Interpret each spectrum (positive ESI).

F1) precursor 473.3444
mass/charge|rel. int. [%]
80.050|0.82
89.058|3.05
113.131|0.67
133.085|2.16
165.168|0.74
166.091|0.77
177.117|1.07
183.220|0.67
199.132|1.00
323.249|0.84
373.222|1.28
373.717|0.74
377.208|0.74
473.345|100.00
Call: Best ion formula, uncertain: C24H50NaO7+. Observed at 387 s.

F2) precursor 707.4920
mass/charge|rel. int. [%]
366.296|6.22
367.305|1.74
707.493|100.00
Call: Best ion formula, uncertain: C46H69NaO2P+. This scan alone may not settle the call. Observed at 389 s.

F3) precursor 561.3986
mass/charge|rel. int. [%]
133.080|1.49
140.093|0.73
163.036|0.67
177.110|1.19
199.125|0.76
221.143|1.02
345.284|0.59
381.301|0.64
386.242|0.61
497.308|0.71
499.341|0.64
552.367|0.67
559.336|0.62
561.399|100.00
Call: Best ion formula, uncertain: C28H58NaO9+. This scan alone may not settle the call. Observed at 387 s.

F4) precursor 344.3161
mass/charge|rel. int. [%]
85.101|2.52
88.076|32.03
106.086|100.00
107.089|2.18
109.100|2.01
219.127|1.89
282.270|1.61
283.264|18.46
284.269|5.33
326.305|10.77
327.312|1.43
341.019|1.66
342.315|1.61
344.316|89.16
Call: Likely N,N-bis(2-hydroxyethyl)hexadecanamide, CCCCCCCCCCCCCCCC(=O)N(CCO)CCO or a close isomer (C20H41NO3, [M+H]+). (p = 0.78). Observed at 387 s.
Annotated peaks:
- 344.316 = precursor
- 326.305 = C20H40NO2+ loss of H2O
- 283.264 = C18H35O2+ loss of C2H7NO
- 106.086 = C4H12NO2+
- 88.076 = C4H10NO+
Possible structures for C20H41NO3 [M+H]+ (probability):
- 0.78 N,N-bis(2-hydroxyethyl)hexadecanamide, CCCCCCCCCCCCCCCC(=O)N(CCO)CCO
- 0.22 not listed

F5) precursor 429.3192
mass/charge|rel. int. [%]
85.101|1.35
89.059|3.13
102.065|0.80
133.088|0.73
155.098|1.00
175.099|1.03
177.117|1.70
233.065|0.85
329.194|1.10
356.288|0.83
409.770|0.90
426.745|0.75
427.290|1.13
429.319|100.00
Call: Best ion formula, uncertain: C22H46NaO6+. This scan alone may not settle the call. Observed at 388 s.

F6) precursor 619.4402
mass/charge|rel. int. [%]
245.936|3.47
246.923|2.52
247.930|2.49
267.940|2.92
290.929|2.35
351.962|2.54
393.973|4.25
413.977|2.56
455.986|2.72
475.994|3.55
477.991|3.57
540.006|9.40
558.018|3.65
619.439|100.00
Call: Best ion formula, uncertain: C31H64NaO10+. This ion alone may not settle the call. Observed at 388 s.

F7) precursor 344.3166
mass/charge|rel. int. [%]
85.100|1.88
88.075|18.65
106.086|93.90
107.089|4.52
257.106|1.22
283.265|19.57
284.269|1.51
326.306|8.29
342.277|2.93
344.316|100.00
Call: Likely N,N-bis(2-hydroxyethyl)hexadecanamide, CCCCCCCCCCCCCCCC(=O)N(CCO)CCO or a close isomer (C20H41NO3, [M+H]+). Class: Fatty Acyls. (p = 0.78). Observed at 387 s.
Annotated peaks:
- 344.316 = precursor
- 326.306 = C20H40NO2+ loss of H2O
- 106.086 = C4H12NO2+
- 88.075 = C4H10NO+
Possible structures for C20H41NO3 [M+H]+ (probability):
- 0.78 N,N-bis(2-hydroxyethyl)hexadecanamide, CCCCCCCCCCCCCCCC(=O)N(CCO)CCO
- 0.22 not listed

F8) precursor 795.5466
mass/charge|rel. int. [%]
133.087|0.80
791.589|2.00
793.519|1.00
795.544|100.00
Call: Best ion formula, uncertain: C39H80NaO14+. This ion alone may not settle the call. Observed at 388 s.
